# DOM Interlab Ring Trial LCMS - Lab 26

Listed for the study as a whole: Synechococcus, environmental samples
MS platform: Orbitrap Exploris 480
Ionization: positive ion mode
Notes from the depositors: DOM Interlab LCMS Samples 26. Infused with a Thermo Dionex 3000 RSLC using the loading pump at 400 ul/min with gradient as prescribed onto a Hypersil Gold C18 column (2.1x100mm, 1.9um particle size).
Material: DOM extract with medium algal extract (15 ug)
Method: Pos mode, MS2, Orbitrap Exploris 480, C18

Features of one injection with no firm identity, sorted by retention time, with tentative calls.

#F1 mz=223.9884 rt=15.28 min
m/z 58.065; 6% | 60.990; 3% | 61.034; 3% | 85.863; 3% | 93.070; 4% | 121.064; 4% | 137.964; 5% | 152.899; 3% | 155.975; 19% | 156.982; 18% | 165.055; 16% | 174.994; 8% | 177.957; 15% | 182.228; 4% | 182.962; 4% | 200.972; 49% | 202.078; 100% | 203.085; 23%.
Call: Reads as metal adduct ion.

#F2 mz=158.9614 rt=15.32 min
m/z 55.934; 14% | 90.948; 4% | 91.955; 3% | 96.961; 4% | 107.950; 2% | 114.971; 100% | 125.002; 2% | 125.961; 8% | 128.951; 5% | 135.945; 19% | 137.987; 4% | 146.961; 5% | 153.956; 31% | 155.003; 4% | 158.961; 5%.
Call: Reads as inorganic or metal-containing ion.

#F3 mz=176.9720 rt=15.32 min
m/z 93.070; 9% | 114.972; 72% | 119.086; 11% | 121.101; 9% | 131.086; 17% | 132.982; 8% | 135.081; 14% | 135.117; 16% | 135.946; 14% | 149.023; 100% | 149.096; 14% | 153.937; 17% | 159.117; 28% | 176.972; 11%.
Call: Unassigned.

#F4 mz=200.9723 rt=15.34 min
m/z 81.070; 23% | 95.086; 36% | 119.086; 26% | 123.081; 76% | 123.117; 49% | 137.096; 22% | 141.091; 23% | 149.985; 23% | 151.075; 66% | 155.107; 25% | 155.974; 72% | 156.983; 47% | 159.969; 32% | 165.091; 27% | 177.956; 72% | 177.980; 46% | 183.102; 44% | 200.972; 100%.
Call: Reads as inorganic or metal-containing ion. This scan alone may not settle the call.

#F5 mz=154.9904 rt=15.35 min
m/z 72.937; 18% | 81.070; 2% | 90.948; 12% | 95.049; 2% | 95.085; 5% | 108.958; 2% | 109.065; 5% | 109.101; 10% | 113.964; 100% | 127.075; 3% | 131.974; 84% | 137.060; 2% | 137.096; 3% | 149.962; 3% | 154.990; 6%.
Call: Reads as inorganic or metal-containing ion.

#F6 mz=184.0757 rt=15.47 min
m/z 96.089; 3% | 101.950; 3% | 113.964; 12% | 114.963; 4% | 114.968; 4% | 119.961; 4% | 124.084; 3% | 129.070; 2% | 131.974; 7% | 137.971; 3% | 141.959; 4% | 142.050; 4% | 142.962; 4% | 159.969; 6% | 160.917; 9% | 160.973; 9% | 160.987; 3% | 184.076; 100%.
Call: Reads as inorganic or metal-containing ion.

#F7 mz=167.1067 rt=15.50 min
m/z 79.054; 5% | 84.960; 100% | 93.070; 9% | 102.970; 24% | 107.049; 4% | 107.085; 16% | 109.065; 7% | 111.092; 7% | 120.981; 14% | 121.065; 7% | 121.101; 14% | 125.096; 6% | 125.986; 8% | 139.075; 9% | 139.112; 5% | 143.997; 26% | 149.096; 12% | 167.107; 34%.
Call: Tentative composition C10H15O2+. Much of the strong signal is not assigned to this ion.

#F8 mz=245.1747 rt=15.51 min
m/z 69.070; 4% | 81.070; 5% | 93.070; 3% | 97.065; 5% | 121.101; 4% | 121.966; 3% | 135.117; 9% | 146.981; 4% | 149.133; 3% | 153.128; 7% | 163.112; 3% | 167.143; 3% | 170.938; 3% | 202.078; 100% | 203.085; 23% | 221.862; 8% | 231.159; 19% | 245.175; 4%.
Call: Tentative composition C13H25O4+. This spectrum alone may not be enough to confirm it. Much of the strong signal is not assigned to this ion.

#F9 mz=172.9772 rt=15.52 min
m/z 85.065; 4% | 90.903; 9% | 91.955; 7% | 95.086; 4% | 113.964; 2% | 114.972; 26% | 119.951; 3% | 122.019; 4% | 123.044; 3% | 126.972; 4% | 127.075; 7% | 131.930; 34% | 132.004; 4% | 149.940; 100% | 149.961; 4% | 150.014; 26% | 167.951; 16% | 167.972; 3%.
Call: Reads as inorganic or metal-containing ion.

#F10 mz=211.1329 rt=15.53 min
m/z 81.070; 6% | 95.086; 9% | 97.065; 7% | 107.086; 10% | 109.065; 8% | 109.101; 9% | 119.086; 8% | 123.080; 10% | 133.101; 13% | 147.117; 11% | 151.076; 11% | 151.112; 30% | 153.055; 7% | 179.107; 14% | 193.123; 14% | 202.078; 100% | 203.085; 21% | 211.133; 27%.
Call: C12H19O3+; most likely C12H18O3 as [M+H]+. No structure assigned.

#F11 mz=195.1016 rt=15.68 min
m/z 81.070; 10% (C6H9+ (loss of C5H6O3)) | 89.060; 38% | 93.070; 18% (C7H9+ (loss of C4H6O3)) | 95.086; 19% (C7H11+ (loss of C4H4O3)) | 107.086; 19% (C8H11+ (loss of C3H4O3)) | 121.101; 20% (C9H13+ (loss of C2H2O3)) | 133.086; 15% | 135.081; 19% (C9H11O+ (loss of C2H4O2)) | 135.117; 24% | 137.096; 34% (C9H13O+ (loss of C2H2O2)) | 138.066; 100% | 149.096; 29% (C10H13O+ (loss of CH2O2)) | 149.133; 17% | 153.091; 19% (C9H13O2+ (loss of C2H2O)) | 159.117; 13% | 177.091; 20% (C11H13O2+ (loss of H2O)) | 177.128; 17% | 195.101; 92% (C11H15O3+ (precursor)).
Call: C11H15O3+; most likely C11H14O3 as [M+H]+. No structure assigned.

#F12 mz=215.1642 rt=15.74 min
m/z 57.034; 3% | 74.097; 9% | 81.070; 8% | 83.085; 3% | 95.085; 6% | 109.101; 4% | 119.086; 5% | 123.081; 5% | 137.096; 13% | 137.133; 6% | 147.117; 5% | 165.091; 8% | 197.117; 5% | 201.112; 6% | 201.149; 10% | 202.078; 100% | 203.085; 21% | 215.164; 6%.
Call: C12H23O3+; most likely C12H22O3 as [M+H]+. No structure assigned. Much of the strong signal is not assigned to this ion.

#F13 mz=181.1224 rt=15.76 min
m/z 93.070; 6% (C7H9+ (loss of C4H8O2)) | 95.085; 5% (C7H11+ (loss of C4H6O2)) | 107.085; 8% (C8H11+ (loss of C3H6O2)) | 111.968; 19% | 121.065; 5% (C8H9O+ (loss of C3H8O)) | 121.101; 14% (C9H13+ (loss of C2H4O2)) | 123.080; 15% (C8H11O+ (loss of C3H6O)) | 129.979; 15% | 135.080; 6% (C9H11O+ (loss of C2H6O)) | 135.117; 10% (C10H15+ (loss of CH2O2)) | 139.075; 7% (C8H11O2+ (loss of C3H6)) | 139.964; 7% | 145.101; 4% (C11H13+ (loss of 2 H2O)) | 153.091; 4% (C9H13O2+ (loss of C2H4)) | 157.974; 16% | 163.075; 4% | 163.112; 12% (C11H15O+ (loss of H2O)) | 181.122; 100% (C11H17O2+ (precursor)).
Call: C11H17O2+; most likely C11H16O2 as [M+H]+. No structure assigned.
Chance of each structure for C11H16O2 [M+H]+: Dihydroactinidiolide, CC1(C)CCCC2(C)OC(=O)C=C12: 0.23 | none of these: 0.77

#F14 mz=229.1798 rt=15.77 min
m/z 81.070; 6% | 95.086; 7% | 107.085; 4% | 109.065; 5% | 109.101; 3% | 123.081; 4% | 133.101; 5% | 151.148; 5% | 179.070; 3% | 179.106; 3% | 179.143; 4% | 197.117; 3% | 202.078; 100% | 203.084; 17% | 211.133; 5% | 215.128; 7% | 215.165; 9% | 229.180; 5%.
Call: Tentative composition C13H25O3+. Much of the strong signal is not assigned to this ion.

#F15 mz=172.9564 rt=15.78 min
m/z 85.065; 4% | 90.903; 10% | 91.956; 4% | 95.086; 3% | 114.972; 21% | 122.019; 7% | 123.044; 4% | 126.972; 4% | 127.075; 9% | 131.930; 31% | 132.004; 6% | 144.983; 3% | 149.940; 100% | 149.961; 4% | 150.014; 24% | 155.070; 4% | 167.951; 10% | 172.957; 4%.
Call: Reads as inorganic or metal-containing ion.

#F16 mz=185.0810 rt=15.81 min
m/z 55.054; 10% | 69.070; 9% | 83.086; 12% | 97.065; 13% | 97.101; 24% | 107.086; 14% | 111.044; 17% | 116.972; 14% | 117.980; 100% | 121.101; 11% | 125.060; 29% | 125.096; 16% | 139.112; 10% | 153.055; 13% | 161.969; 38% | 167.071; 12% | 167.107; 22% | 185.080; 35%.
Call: Tentative composition C9H13O4+.

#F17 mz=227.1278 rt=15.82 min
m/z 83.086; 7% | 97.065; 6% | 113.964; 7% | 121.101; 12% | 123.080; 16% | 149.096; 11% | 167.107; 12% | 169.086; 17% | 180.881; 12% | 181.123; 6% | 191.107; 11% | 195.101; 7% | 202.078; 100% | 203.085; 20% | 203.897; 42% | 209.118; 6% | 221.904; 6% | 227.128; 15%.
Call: C12H19O4+; most likely C12H18O4 as [M+H]+. No structure assigned. Much of the strong signal is not assigned to this ion.

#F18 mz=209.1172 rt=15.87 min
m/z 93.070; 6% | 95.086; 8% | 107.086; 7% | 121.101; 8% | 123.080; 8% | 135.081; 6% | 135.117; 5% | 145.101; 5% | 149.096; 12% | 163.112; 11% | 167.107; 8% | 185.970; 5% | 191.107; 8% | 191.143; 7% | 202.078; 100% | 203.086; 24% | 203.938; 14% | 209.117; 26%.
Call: The ion is C12H17O3+. Much of the strong signal is not assigned to this ion.

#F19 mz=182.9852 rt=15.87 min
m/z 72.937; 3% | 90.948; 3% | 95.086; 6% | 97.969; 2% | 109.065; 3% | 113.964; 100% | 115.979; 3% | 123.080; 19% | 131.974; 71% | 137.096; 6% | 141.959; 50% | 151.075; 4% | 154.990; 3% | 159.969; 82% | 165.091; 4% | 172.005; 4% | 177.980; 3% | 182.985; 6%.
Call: Reads as inorganic or metal-containing ion. This scan alone may not settle the call.

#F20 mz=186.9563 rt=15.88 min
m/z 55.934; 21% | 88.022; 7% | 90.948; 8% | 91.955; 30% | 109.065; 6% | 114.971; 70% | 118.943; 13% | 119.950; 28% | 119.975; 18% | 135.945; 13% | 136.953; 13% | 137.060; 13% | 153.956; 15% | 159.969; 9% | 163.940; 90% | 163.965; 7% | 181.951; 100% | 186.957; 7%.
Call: Reads as inorganic or metal-containing ion.

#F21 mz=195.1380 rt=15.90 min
m/z 45.033; 14% (C2H5O+ (loss of C10H14O)) | 89.060; 66% | 93.070; 18% (C7H9+ (loss of C5H10O2)) | 107.086; 17% (C8H11+ (loss of C4H8O2)) | 111.081; 13% (C7H11O+ (loss of C5H8O)) | 121.101; 29% (C9H13+ (loss of C3H6O2)) | 133.086; 16% | 135.080; 37% (C9H11O+ (loss of C3H8O)) | 135.117; 34% (C10H15+ (loss of C2H4O2)) | 137.096; 28% (C9H13O+ (loss of C3H6O)) | 138.066; 100% | 149.096; 26% (C10H13O+ (loss of C2H6O)) | 149.133; 20% (C11H17+ (loss of CH2O2)) | 153.091; 26% (C9H13O2+ (loss of C3H6)) | 159.117; 19% (C12H15+ (loss of 2 H2O)) | 177.091; 16% | 177.128; 24% (C12H17O+ (loss of H2O)) | 195.138; 69% (C12H19O2+ (precursor)).
Call: C12H19O2+; most likely C12H18O2 as [M+H]+. No structure assigned.

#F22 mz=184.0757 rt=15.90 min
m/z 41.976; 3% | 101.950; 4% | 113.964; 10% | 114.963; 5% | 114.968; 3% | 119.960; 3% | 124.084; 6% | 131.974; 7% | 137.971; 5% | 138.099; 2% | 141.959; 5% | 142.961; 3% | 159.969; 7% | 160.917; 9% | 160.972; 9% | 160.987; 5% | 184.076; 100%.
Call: Reads as inorganic or metal-containing ion.

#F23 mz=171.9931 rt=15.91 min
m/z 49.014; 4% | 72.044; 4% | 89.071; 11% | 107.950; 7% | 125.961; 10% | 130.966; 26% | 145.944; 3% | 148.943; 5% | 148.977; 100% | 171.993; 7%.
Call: Reads as inorganic or metal-containing ion.

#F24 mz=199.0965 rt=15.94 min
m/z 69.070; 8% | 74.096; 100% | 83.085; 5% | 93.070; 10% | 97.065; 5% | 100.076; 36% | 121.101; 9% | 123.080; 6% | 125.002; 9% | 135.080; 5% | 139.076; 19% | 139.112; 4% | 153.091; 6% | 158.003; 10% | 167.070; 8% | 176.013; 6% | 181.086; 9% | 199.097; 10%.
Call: C10H15O4+; most likely C10H14O4 as [M+H]+. No structure assigned. Much of the strong signal is not assigned to this ion.

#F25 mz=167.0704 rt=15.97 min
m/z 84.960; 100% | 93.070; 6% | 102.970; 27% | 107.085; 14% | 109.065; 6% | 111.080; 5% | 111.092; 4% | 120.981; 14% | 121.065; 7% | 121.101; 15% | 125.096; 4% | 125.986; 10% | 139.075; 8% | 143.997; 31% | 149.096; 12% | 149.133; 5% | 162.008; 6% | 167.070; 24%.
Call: C9H11O3+; most likely C9H10O3 as [M+H]+. No structure assigned. Much of the strong signal is not assigned to this ion.
